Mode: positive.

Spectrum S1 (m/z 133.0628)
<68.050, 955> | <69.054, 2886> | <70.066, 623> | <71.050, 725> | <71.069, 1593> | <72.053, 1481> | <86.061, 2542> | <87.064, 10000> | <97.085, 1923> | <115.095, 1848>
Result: Low-mass fragments fit 86.061 C4H8NO+, 71.050 C4H7O+, 70.066 C4H8N+, 68.050 C4H6N+. The spectrum may be mixed. Observed at 10.3 min. Energy setting: 30.

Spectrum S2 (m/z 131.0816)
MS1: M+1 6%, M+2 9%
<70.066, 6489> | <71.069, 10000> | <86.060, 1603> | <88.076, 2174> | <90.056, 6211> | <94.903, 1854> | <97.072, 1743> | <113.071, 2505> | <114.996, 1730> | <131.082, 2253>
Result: Composition C5H11N2O2+; not identified further. Observed at 10.4 min. Energy setting: 30.
Peak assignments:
- 70.066 C4H8N+ loss of CH3NO2
- 86.060 C4H8NO+ loss of CH3NO
- 88.076 C4H10NO+ loss of HNCO
- 90.056 C3H8NO2+ loss of C2H3N
- 113.071 C5H9N2O+ loss of H2O
- 131.082 precursor

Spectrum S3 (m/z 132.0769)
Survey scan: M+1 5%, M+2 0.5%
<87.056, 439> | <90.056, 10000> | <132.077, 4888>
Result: [M+H]+ of C4H9N3O2; a weak lead is Creatine, CN(CC(=O)O)C(=N)N or something close to it. Class: Carboxylic acids and derivatives. Observed at 10.5 min. Energy setting: 30.
Peak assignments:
- 87.056 C3H7N2O+ loss of CH3NO
- 90.056 C3H8NO2+ loss of CH2N2
- 132.077 precursor
Candidates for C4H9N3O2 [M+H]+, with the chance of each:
- Creatine, CN(CC(=O)O)C(=N)N 0.43
- not listed 0.57

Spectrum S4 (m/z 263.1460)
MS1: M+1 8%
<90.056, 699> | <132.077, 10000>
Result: Composition C8H19N6O4+; not identified further. Class: Carboxylic acids and derivatives. Observed at 10.5 min. Energy setting: 30.
Peak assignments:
- 90.056 C3H8NO2+
- 132.077 C4H10N3O2+

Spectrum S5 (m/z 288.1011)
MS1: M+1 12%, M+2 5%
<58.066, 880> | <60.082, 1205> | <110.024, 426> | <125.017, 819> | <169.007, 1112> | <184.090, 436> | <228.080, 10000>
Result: Tentative composition C11H18N3O4S+. Observed at 10.6 min. Energy setting: 30.
Peak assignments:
- 58.066 C3H8N+
- 60.082 C3H10N+
- 110.024 C5H4NO2+
- 125.017 C5H5N2S+
- 169.007 C6H5N2O2S+
- 184.090 C8H14N3S+
- 228.080 C9H14N3O2S+ loss of C2H4O2

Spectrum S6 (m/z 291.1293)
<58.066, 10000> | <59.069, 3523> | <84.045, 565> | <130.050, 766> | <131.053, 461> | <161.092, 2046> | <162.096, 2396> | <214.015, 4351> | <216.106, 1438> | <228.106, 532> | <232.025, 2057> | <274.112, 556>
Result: Low-mass fragments fit 130.050 C5H8NO3+, 84.045 C4H6NO+. The spectrum may be mixed. Observed at 10.6 min. Energy setting: 30.

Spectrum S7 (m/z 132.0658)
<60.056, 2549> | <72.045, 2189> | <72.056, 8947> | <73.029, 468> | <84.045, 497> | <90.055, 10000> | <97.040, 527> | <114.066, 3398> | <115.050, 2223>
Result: Mass differences fit C2H2O to 90.055. Low-mass fragments fit 90.055 C3H8NO2+, 72.056 C2H6N3+, 72.045 C3H6NO+. The spectrum may be mixed. Observed at 10.8 min. Energy setting: 30.

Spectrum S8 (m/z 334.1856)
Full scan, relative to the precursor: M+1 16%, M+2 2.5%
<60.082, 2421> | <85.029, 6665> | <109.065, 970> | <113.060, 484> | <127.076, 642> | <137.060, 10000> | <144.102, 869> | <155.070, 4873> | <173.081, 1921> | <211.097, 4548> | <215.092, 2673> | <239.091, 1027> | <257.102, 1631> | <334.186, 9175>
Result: Tentatively the lipid CAR 8:1;O3 (C15H27NO7, [M+H]+). Observed at 11.1 min. Energy setting: 30.
Peak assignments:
- 60.082 C3H10N+
- 85.029 C4H5O2+
- 109.065 C7H9O+
- 113.060 C6H9O2+
- 127.076 C7H11O2+
- 137.060 C8H9O2+
- 144.102 C7H14NO2+
- 155.070 C8H11O3+
- 173.081 C8H13O4+
- 215.092 C10H15O5+
- 239.091 C12H15O5+ loss of C3H13NO2
- 257.102 C12H17O6+ loss of C3H11NO
- 334.186 precursor

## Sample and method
Species: Mus musculus
Mass spectrometer: Thermo Q Exactive HF-X Orbitrap
Study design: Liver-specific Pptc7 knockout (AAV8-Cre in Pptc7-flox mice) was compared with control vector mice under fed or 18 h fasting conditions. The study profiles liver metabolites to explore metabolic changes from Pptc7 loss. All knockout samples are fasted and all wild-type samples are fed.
Sample: material: Liver; method: HILIC positive mode; treatment: fed (control); genotype: wild type; extract: acetonitrile/methanol/water 4/4/2
Dataset: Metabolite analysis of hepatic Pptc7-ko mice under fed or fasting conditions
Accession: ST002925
